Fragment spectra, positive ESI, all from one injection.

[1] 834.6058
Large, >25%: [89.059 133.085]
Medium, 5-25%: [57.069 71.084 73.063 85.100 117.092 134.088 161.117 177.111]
C41H88NO15+; most likely C41H84O15 as [M+NH4]+. No structure assigned. Class: Organooxygen compounds. Confidence 0.82. RT = 157 s.
Peak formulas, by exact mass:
- 57.069 C4H9+
- 71.084 C5H11+
- 73.063 C4H9O+
- 85.100 C6H13+
- 89.059 C4H9O2+
- 117.092 C6H13O2+
- 133.085 C6H13O3+
- 161.117 C8H17O3+
- 177.111 C8H17O4+
Chance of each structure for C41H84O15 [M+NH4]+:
- CCCCCCCCCCCCCOCCOCCOCCOCCOCCOCCOCCOCCOCCOCCOCCOCCOCCOCCO, p=0.28
- CC(C)CCCCCCCCCCOCCOCCOCCOCCOCCOCCOCCOCCOCCOCCOCCOCCOCCOCCO, p=0.06
- not listed, p=0.66

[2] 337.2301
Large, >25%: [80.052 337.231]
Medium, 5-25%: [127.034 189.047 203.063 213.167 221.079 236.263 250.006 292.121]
No confident formula. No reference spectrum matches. RT = 129 s

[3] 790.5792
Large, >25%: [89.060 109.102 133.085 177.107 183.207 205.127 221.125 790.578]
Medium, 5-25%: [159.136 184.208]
Best ion formula, uncertain: C39H84NO14+. Class: Organooxygen compounds. A better scan would help confirm this. Confidence 0.87. RT = 159 s.
Peak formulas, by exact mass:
- 89.060 C4H9O2+
- 109.102 C8H13+
- 133.085 C6H13O3+
- 159.136 C9H19O2+
- 790.578 C39H84NO14+ (precursor)

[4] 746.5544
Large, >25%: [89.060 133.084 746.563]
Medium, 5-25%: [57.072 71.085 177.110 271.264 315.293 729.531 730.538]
C37H80NO13+; most likely C37H76O13 as [M+NH4]+. No structure assigned. Class: Organooxygen compounds. A better scan would help confirm this. Confidence 0.85. RT = 158 s.
Peak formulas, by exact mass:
- 71.085 C5H11+
- 89.060 C4H9O2+
- 133.084 C6H13O3+
- 177.110 C8H17O4+
- 271.264 C17H35O2+
- 729.531 C37H77O13+ (NH3 lost)
- 746.563 C37H80NO13+ (precursor)
Chance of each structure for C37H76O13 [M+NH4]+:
- CCCCCCCCCCCCCOCCOCCOCCOCCOCCOCCOCCOCCOCCOCCOCCOCCO, p=0.27
- CC(C)CCCCCCCCCCOCCOCCOCCOCCOCCOCCOCCOCCOCCOCCOCCOCCO, p=0.05
- not listed, p=0.68

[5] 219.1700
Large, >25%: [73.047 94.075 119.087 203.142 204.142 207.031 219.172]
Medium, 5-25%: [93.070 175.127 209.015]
No confident formula. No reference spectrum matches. RT = 155 s

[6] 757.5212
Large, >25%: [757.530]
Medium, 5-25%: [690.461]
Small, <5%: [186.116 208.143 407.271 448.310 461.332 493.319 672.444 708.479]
Best ion formula, uncertain: C41H75NO9P+. What was isolated is the M+1 isotope of that ion. Confidence 0.53. RT = 186 s

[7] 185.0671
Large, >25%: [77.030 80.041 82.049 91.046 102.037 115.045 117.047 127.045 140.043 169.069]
No confident formula. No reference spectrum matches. RT = 96 s

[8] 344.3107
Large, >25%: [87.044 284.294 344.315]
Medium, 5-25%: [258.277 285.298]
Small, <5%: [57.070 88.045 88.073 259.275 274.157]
C20H42NO3+; most likely C20H41NO3 as [M+H]+. No structure assigned. Confidence 0.88. RT = 143 s.
Peak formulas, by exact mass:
- 87.044 C4H7O2+
- 258.277 C16H36NO+ (C4H6O2 lost)
- 284.294 C18H38NO+ (C2H4O2 lost)
- 344.315 C20H42NO3+ (precursor)
Chance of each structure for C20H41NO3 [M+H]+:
- CCCCCCCCCCCCCCN(CCO)CCOC(C)=O (in silico), p=0.19
- not listed, p=0.81

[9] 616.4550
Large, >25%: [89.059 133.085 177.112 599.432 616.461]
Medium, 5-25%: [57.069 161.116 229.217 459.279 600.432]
C30H66NO11+; most likely C30H62O11 as [M+NH4]+. No structure assigned. Class: Organooxygen compounds. A better scan would help confirm this. Confidence 0.87. RT = 140 s.
Peak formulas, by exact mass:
- 57.069 C4H9+
- 89.059 C4H9O2+
- 133.085 C6H13O3+
- 161.116 C8H17O3+
- 177.112 C8H17O4+
- 229.217 C14H29O2+
- 459.279 C20H43O11+ (C10H23N lost)
- 599.432 C30H63O11+ (NH3 lost)
- 600.432 C29H62NO11+ (CH4 lost)
- 616.461 C30H66NO11+ (precursor)
Chance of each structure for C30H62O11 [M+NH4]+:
- CCCCCCCCCCOCCOCCOCCOCCOCCOCCOCCOCCOCCOCCO, p=0.39
- not listed, p=0.61

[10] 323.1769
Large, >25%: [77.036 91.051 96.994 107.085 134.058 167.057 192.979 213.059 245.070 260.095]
No confident formula. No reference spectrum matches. RT = 109 s

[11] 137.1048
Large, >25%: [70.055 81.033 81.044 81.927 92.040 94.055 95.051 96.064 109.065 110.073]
No confident formula. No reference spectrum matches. RT = 44 s

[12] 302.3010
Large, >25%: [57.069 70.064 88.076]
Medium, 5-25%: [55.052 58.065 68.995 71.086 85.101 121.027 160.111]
Best ion formula, uncertain: C18H40NO2+. A better scan would help confirm this. Confidence 0.85. RT = 137 s.
Peak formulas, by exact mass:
- 55.052 C4H7+
- 57.069 C4H9+
- 58.065 C3H8N+
- 70.064 C4H8N+
- 71.086 C5H11+
- 85.101 C6H13+
- 88.076 C4H10NO+
Chance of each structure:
- stearic acid, CCCCCCCCCCCCCCCCCC(=O)O as [M+NH4]+, p=0.24
- 2,2'-(Tetradecylimino)diethanol, CCCCCCCCCCCCCCN(CCO)CCO as [M+H]+, p=0.14
- not listed, p=0.62

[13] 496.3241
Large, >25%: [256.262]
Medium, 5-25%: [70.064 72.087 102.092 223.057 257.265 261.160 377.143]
Low-mass fragments fit 102.092 C5H12NO+, 70.064 C4H8N+. No confident formula. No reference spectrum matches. RT = 170 s

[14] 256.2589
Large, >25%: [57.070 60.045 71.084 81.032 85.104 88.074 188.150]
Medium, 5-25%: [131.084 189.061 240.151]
No confident formula. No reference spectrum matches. RT = 181 s

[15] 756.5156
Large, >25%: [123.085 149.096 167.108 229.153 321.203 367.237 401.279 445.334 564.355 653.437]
Best ion formula, uncertain: C41H75NO9P+. A better scan would help confirm this. Confidence 0.71. RT = 188 s.
Peak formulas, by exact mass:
- 149.096 C10H13O+
- 321.203 C19H29O4+
- 445.334 C28H45O4+

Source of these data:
Source: Antarctic bacteria
Acquired on: Agilent QTOF
Treatment: sodium nitroprusside (SNP)
Data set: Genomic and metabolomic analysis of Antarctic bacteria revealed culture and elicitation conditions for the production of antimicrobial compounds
